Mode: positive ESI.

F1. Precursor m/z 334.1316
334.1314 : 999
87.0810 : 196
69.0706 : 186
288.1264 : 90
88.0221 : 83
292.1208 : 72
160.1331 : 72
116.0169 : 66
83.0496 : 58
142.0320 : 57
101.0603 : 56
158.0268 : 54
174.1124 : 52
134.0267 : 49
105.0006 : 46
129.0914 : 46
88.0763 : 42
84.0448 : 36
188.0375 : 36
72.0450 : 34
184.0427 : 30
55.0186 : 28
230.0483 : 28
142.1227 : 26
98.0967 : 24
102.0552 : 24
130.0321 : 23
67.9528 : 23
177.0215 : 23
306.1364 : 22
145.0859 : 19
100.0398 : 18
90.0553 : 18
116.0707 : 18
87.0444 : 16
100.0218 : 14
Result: Tentative composition C14H24NO6S+. A better scan would help confirm this. Confidence 0.72. Observed at 5.2 min.
Structure candidates for C14H23NO6S [M+H]+, most likely first: C=CC(=O)OCCCCCOC(=O)CCSCC(N)C(=O)O (in silico): 0.12 | none of these: 0.88
Annotated peaks: 55.0186 = C3H3O+ | 69.0706 = C5H9+ | 72.0450 = C3H6NO+ | 83.0496 = C5H7O+ | 84.0448 = C4H6NO+ | 87.0444 = C4H7O2+ | 87.0810 = C5H11O+ | 88.0221 = C3H6NS+ | 88.0763 = C4H10NO+ | 90.0553 = C3H8NO2+ | 98.0967 = C6H12N+ | 100.0218 = C4H6NS+ | 100.0398 = C4H6NO2+ | 101.0603 = C5H9O2+ | 102.0552 = C4H8NO2+ | 105.0006 = C3H5O2S+ | 116.0169 = C4H6NOS+ | 116.0707 = C5H10NO2+ | 129.0914 = C7H13O2+ | 130.0321 = C5H8NOS+ | 134.0267 = C4H8NO2S+ | 142.0320 = C6H8NOS+ | 142.1227 = C8H16NO+ | 145.0859 = C7H13O3+ | 158.0268 = C6H8NO2S+ | 160.1331 = C8H18NO2+ | 174.1124 = C8H16NO3+ | 184.0427 = C8H10NO2S+ | 188.0375 = C7H10NO3S+ | 230.0483 = C9H12NO4S+ | 334.1314 = C14H24NO6S+ precursor

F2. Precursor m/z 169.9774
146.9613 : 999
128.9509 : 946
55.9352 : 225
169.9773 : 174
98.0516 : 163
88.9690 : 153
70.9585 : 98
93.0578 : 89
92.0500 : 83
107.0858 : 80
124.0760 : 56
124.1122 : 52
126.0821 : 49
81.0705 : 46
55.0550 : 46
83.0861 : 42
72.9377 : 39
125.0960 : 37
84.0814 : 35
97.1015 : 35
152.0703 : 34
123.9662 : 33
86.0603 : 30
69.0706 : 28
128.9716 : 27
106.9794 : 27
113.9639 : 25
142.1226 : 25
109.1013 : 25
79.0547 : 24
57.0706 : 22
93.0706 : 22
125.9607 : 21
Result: Reads as inorganic or metal-containing ion. Confidence 0.80. Observed at 5.3 min.

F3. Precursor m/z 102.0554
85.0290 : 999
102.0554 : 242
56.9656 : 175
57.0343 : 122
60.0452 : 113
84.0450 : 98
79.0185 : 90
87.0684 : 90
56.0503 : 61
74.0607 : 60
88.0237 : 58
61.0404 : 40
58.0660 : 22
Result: Ion C4H8NO2+, likely [M+H]+ of C4H7NO2; structure open. Confidence 0.75. Observed at 5.3 min.
Structure candidates for C4H7NO2 [M+H]+, most likely first: Acetoacetamide, CC(=O)CC(N)=O: 0.27 | none of these: 0.73
Annotated peaks: 56.0503 = C3H6N+ loss of CH2O2 | 57.0343 = C3H5O+ loss of CH3NO | 60.0452 = C2H6NO+ loss of C2H2O | 74.0607 = C3H8NO+ loss of CO | 84.0450 = C4H6NO+ loss of H2O | 85.0290 = C4H5O2+ loss of NH3 | 102.0554 = C4H8NO2+ precursor

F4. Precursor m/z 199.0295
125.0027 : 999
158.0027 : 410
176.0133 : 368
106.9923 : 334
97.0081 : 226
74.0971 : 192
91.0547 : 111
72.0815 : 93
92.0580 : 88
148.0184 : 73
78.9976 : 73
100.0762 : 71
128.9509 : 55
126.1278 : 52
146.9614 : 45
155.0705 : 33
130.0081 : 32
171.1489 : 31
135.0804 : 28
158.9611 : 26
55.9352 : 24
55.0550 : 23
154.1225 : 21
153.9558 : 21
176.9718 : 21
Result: No annotation. Observed at 5.3 min.

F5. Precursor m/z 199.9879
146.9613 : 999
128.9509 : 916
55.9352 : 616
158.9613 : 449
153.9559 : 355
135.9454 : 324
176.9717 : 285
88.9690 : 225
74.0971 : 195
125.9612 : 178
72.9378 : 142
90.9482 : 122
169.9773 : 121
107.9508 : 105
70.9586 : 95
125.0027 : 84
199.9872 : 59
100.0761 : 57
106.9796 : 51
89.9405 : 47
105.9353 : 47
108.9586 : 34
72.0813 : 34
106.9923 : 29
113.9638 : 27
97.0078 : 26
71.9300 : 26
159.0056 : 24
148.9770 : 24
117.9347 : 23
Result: Reads as inorganic or metal-containing ion. Confidence 0.80. Observed at 5.3 min.

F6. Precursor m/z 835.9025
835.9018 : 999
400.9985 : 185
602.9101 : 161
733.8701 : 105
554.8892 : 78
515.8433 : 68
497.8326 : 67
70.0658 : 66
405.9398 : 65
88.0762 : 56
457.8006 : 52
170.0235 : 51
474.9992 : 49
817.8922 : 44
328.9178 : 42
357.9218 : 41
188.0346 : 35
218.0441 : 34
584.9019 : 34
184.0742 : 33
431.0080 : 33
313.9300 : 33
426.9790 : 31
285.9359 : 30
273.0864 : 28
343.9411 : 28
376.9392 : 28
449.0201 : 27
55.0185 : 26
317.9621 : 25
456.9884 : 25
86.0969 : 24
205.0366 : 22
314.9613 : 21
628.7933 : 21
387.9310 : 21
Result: Small ions: 88.0762 C4H10NO+, 86.0969 C5H12N+, 70.0658 C4H8N+, 55.0185 C3H3O+. Observed at 5.3 min.

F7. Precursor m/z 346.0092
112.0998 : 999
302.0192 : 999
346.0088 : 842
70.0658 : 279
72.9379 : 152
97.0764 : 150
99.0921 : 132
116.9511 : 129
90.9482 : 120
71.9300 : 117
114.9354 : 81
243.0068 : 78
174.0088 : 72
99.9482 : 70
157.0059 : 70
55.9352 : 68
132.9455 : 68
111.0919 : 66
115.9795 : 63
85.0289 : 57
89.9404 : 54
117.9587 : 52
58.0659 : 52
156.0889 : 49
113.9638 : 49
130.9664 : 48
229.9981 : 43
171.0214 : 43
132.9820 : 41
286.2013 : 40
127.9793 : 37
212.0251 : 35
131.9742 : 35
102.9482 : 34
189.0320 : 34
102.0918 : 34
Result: Likely iron adduct ion: FeC10H14N2O8+. Confidence 0.67. Observed at 5.3 min.

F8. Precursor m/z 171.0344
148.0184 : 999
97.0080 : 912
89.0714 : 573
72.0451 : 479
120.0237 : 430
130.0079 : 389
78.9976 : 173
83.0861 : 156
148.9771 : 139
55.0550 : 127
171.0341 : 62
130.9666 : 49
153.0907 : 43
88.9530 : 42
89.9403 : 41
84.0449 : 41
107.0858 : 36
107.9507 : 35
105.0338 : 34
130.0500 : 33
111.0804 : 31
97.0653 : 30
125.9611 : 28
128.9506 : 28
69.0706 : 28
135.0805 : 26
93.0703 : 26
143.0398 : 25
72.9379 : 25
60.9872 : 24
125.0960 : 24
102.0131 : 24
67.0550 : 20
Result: No confident match or formula. Observed at 5.3 min.

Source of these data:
Organism: Homo sapiens
Study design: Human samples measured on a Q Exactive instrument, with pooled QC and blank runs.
Method: Q Exactive
Data set: data grenoble-08-06-2020-blabla
